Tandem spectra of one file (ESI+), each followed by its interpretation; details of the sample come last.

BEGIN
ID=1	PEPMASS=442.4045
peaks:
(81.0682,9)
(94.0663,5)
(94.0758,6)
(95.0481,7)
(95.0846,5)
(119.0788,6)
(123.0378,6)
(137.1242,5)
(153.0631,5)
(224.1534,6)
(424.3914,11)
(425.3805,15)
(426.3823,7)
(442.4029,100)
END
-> Best ion formula, uncertain: C30H52NO+. RT 9.9 min.

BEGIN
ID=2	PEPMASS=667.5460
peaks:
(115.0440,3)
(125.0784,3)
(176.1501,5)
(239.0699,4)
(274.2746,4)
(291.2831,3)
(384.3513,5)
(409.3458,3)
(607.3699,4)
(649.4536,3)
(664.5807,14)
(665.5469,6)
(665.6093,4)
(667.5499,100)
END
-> Formula: undetermined. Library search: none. RT 10.0 min.

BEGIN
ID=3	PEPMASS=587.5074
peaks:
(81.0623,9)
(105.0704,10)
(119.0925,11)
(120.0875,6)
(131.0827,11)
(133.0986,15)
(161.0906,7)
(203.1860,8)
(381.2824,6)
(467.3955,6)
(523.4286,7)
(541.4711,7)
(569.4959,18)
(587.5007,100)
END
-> Neutral losses: H2O to 569.4959. By mass alone: 161.0906 C6H13N2O3+. Formula: undetermined. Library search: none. RT 9.5 min.

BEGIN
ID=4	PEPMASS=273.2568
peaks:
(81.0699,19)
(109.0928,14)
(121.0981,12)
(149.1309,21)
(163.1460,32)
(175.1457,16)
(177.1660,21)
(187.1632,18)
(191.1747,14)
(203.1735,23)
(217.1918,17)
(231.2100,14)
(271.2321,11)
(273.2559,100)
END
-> The ion is C20H33+. RT 9.8 min.

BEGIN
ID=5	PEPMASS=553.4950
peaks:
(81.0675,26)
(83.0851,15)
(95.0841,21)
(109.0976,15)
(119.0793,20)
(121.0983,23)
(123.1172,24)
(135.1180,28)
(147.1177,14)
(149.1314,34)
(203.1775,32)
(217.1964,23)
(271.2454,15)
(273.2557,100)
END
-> Best ion formula, uncertain: C38H65O2+. A better scan would help confirm this. RT 9.8 min.

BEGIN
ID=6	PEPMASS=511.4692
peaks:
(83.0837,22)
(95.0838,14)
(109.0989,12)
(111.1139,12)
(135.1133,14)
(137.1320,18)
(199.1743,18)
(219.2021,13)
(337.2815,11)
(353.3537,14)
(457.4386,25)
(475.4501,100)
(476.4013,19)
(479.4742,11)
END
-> Best ion formula, uncertain: C32H63O4+. A better scan would help confirm this. Much of the strong signal is not assigned to this ion. RT 9.3 min.

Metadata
Source: Homo sapiens
Acquired on: maXis
Clinical group: healthy
Material: feces
Method: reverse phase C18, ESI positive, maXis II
Extract: methanol-water (1:1)
Dataset: twin study
Keywords: fecal, NAFLD, twins
Repository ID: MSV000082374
